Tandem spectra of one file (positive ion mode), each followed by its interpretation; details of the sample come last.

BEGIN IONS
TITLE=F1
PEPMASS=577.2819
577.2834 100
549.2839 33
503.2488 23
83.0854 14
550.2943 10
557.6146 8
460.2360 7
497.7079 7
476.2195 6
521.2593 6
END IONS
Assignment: Small ions: 83.0854 C6H11+. No confident formula. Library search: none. RT = 11.6 min

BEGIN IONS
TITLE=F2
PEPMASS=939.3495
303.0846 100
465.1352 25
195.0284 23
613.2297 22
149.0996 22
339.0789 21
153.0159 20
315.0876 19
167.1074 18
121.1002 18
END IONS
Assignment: Ion formula probably C44H59O22+. A better scan would help confirm this. RT = 3.5 min

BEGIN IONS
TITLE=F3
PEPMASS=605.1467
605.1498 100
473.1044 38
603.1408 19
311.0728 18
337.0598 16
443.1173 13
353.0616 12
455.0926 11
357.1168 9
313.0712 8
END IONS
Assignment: Ion formula probably C26H30NaO15+. A better scan would help confirm this. RT = 1.9 min

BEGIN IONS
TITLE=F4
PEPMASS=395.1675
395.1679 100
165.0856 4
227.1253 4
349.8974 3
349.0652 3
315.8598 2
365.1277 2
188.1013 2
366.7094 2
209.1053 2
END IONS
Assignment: The ion is C18H28NaO8+. Another ion of the same compound would help confirm this. RT = 5.2 min

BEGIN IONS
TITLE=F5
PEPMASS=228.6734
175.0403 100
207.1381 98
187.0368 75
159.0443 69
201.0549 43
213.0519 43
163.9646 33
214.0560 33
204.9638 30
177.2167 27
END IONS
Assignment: No confident formula. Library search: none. RT = 8.5 min

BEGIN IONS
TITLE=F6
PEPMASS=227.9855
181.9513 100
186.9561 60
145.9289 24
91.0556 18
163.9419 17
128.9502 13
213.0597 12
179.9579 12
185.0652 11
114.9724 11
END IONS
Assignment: Likely inorganic or metal-containing ion. RT = 15.0 min

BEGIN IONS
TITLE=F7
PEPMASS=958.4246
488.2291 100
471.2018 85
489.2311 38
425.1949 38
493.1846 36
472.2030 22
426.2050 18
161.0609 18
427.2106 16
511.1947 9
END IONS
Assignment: [2M+NH4]+ of C26H30O8; best candidate, uncertain: Limonin, CC1(C)OC2CC(=O)OCC23C1CC(=O)C1(C)C3CCC2(C)C(c3ccoc3)OC(=O)C3OC321. Another ion of the same compound would help confirm this. RT = 4.8 min.
Fragment ions: 493.1846 C38H23N+•; 488.2291 C26H34NO8+; 471.2018 C26H31O8+; 426.2050 C25H30O6+•; 161.0609 C10H9O2+

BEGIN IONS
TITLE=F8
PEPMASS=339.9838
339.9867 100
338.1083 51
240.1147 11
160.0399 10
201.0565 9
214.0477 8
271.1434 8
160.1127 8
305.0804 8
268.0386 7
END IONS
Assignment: No confident formula. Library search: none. RT = 5.6 min

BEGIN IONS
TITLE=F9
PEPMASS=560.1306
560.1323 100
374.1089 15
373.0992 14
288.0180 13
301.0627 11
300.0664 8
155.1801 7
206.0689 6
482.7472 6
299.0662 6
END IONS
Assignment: Small ions: 155.1801 C11H23+. No confident formula. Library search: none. RT = 10.2 min

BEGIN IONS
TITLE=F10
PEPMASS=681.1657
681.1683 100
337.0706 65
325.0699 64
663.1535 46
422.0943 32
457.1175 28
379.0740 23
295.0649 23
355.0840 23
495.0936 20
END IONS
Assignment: The ion is C30H33O18+. RT = 2.2 min

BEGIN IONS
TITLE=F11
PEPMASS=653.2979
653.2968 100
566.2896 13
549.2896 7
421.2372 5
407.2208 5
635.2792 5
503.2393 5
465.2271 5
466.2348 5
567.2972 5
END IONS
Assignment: Ion formula probably C37H41N4O7+. RT = 10.8 min.
Fragment ions: 653.2968 C37H41N4O7+ precursor; 567.2972 C34H39N4O4+ (C3H2O3 lost); 549.2896 C36H39NO4+•; 466.2348 C26H32N3O5+; 465.2271 C28H33O6+; 421.2372 C27H33O4+
Possible structures for C37H40N4O7 [M+H]+ (probability): Haplophytine, COc1c(C23CCN(C)C4(CCC(=O)N4c4c(O)cccc42)C3=O)cc2c(c1OC)N(C)C1C=CC34CCCN5CCC21C53OC(=O)C4, p=18%; C=Cc1c(C)c2cc3nc(c4c5nc(cc6[nH]c(cc1[nH]2)c(C)c6CC)C(C)=C5C(=O)OC4(OC)C(=O)OC)C(CCC(=O)OC)C3C, p=7%; something else, p=75%

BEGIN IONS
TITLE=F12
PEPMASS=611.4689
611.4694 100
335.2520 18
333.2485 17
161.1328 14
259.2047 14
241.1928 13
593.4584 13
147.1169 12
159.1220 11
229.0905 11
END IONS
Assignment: Ion formula probably C39H63O5+. RT = 10.5 min

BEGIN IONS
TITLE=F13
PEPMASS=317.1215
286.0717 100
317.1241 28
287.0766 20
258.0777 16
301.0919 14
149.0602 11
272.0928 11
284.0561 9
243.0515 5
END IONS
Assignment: Ion C17H18NO5+, likely [M+H]+ of C17H17NO5; structure open. What was isolated is the M+1 isotope of that ion. RT = 6.0 min

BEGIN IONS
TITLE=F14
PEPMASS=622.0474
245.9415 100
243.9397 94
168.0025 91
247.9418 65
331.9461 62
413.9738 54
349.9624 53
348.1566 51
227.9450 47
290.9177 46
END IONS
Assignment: Likely inorganic or metal-containing ion. RT = 15.0 min

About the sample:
Organism or sample type: Citrus sinensis
Instrument: maXis 4G
Preparation in this study: Plant tissue extracted with ethanol; LC-MS on a Bruker maXis 4G QTOF, samples run in plates.
Sample metadata: health: Sick; hlb disease rating: 4; strain: Valencia; material: Leaf; genotype: rootstock: Swingle
Study: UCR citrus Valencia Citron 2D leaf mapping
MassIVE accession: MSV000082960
